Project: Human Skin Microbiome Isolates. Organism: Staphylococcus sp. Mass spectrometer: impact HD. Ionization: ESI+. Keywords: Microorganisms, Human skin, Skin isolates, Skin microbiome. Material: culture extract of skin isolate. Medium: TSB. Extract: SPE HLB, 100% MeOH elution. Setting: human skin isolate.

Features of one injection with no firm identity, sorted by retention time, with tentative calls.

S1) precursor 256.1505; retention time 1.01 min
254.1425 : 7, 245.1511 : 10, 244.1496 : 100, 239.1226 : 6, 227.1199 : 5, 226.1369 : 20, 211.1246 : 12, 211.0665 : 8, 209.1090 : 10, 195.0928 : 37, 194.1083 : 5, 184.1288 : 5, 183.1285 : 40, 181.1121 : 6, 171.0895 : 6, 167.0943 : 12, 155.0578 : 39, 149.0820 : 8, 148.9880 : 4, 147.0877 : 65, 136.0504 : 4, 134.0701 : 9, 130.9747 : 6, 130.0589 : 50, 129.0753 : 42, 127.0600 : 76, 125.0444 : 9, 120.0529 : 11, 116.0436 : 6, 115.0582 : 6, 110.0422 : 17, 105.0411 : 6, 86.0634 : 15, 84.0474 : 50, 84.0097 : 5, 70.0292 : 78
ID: By mass alone: 149.0820 C7H9N4+. Formula: undetermined. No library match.

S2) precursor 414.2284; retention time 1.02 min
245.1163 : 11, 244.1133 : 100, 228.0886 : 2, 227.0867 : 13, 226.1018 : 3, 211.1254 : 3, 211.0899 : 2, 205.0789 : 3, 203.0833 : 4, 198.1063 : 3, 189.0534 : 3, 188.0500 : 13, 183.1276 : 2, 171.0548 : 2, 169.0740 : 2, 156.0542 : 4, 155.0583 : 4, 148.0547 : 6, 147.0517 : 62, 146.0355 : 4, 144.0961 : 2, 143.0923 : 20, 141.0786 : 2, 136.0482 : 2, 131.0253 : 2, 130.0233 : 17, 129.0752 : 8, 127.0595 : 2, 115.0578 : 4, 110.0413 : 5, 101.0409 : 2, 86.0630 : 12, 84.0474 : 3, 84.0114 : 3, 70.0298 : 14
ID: Likely magnesium adduct ion: MgC18H36N3O4S+. Confidence 0.63.

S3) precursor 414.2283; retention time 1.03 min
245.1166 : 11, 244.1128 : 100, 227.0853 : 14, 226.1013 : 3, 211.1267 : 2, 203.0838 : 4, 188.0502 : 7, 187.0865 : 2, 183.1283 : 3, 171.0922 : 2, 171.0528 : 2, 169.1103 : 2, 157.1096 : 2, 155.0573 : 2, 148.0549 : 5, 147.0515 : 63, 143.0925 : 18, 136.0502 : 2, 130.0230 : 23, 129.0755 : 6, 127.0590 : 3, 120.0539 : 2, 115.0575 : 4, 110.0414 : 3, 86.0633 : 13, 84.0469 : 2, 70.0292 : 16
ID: Likely magnesium adduct ion: MgC18H36N3O4S+. Confidence 0.63.

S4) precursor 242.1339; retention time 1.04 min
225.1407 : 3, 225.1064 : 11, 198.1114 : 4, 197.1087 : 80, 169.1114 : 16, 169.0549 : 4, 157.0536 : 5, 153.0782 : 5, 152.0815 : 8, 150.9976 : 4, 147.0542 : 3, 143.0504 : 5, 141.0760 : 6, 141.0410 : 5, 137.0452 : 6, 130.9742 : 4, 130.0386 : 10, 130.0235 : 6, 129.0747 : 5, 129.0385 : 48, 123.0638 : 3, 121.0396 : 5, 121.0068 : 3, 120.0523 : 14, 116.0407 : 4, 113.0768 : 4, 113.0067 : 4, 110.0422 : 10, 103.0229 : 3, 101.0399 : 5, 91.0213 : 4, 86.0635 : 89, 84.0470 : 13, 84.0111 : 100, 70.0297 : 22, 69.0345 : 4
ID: Losses from the precursor: NH3 to 225.1064. Formula: undetermined. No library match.

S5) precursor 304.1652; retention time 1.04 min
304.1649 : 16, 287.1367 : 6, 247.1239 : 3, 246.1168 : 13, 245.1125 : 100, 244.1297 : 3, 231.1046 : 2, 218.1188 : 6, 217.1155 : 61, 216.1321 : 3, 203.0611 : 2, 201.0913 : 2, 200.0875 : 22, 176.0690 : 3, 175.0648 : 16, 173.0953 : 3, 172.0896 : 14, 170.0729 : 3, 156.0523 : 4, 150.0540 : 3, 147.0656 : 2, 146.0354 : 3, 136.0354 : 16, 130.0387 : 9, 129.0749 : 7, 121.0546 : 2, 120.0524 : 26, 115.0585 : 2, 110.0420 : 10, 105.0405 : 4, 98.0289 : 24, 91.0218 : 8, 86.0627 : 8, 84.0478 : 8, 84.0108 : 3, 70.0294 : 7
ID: Likely magnesium adduct ion: MgC14H29O3Cl+. Confidence 0.91.

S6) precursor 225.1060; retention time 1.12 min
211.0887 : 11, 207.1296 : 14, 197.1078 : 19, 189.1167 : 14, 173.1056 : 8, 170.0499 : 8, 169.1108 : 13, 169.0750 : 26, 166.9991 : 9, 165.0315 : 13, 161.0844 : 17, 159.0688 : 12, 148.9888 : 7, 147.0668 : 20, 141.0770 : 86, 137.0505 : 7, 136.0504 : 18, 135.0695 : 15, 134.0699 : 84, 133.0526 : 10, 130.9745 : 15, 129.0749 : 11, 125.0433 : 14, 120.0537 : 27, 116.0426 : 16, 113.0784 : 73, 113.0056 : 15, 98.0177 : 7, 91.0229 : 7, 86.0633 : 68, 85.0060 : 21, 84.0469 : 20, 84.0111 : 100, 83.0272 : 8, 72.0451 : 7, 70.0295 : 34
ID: By mass alone: 141.0770 C5H9N4O+. Formula: undetermined. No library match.

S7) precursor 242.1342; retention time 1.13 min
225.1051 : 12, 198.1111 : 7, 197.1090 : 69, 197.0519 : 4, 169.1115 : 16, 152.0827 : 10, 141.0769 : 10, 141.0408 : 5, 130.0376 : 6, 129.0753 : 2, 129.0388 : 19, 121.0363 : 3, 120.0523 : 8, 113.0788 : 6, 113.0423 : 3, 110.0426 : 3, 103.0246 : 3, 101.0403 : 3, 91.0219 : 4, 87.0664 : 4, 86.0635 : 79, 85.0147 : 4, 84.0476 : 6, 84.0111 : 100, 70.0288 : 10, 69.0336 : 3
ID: By mass alone: 141.0769 C5H9N4O+, 70.0288 C3H4NO+. Formula: undetermined. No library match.

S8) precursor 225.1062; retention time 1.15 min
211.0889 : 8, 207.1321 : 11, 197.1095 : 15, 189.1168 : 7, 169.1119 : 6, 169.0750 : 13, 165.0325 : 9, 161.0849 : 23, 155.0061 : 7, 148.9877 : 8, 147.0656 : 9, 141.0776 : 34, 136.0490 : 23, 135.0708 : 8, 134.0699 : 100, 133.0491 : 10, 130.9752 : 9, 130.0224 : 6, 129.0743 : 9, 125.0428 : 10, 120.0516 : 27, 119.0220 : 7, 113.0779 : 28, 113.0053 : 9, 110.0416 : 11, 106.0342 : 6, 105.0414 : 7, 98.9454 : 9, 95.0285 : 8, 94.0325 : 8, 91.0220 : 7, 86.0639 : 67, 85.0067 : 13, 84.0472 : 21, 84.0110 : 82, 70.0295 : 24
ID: By mass alone: 141.0776 C5H9N4O+. Formula: undetermined. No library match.

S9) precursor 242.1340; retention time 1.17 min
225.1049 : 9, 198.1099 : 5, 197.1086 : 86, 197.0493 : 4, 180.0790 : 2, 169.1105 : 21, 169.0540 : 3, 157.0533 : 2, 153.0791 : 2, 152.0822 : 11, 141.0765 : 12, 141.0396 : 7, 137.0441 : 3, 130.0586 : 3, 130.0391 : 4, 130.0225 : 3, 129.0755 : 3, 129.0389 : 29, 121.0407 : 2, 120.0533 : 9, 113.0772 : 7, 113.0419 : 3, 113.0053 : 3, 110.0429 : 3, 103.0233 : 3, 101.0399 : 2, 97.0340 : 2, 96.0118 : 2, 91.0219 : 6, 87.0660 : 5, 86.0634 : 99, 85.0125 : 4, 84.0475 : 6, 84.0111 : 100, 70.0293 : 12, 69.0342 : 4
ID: By mass alone: 152.0822 C7H10N3O+, 141.0765 C5H9N4O+. Formula: undetermined. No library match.

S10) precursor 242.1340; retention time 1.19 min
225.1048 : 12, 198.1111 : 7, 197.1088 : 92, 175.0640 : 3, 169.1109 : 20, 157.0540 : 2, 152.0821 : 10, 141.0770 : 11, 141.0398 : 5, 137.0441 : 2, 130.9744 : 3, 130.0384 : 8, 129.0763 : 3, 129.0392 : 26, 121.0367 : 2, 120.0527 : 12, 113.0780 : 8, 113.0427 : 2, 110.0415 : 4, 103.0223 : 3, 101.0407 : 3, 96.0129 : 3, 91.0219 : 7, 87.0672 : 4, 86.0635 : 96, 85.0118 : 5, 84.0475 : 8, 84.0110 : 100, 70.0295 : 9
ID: By mass alone: 152.0821 C7H10N3O+, 141.0770 C5H9N4O+. Formula: undetermined. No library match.

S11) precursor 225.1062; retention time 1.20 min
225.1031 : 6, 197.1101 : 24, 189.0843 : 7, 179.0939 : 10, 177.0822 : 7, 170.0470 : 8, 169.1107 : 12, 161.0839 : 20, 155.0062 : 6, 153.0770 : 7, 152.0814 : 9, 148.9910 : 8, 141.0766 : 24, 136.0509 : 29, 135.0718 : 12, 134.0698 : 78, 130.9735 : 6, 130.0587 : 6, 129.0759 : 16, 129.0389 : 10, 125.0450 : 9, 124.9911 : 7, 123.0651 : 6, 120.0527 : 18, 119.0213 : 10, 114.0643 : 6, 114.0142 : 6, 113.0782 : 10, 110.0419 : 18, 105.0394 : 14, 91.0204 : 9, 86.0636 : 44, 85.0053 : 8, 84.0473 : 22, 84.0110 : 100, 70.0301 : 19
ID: Losses from the precursor: CO to 197.1101. By mass alone: 141.0766 C5H9N4O+, 123.0651 C4H11O4+. Formula: undetermined. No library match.

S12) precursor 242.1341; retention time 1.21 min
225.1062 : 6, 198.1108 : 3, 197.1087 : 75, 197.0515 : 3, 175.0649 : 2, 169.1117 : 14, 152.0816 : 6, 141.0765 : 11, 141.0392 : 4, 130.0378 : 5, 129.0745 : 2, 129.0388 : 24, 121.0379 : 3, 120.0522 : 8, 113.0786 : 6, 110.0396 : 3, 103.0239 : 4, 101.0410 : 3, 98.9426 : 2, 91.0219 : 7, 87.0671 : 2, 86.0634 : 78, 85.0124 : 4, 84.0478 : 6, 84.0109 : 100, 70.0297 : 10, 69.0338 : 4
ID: By mass alone: 141.0765 C5H9N4O+. Formula: undetermined. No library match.

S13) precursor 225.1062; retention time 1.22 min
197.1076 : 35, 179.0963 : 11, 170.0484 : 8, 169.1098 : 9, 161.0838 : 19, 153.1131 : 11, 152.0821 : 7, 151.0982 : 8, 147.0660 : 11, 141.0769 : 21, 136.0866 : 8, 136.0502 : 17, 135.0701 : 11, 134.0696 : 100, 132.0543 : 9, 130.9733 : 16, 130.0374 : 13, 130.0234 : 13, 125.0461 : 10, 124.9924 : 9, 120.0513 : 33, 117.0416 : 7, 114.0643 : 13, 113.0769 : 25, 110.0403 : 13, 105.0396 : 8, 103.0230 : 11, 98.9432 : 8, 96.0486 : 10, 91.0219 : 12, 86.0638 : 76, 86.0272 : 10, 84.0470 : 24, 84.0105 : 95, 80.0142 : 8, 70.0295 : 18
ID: By mass alone: 151.0982 C7H11N4+, 141.0769 C5H9N4O+. Formula: undetermined. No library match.

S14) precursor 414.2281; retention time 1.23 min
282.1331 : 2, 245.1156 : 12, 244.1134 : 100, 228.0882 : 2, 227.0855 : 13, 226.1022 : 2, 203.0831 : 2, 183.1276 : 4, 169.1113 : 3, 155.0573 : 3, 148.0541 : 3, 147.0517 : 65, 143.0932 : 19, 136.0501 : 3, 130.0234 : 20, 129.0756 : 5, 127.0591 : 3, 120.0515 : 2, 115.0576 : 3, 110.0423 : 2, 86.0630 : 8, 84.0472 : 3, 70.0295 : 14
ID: Likely magnesium adduct ion: MgC18H36N3O4S+. Confidence 0.63.

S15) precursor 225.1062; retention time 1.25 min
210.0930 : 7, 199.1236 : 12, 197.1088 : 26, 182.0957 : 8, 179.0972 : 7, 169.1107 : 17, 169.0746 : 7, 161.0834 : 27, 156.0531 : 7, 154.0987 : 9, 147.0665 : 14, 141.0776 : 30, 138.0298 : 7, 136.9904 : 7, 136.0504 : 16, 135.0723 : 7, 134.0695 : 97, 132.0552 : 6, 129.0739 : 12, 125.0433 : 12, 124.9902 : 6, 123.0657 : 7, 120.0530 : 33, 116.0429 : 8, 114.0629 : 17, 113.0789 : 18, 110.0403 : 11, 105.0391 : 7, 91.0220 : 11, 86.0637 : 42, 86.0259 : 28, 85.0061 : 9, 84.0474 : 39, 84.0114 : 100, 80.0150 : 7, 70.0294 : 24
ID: By mass alone: 141.0776 C5H9N4O+. Formula: undetermined. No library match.
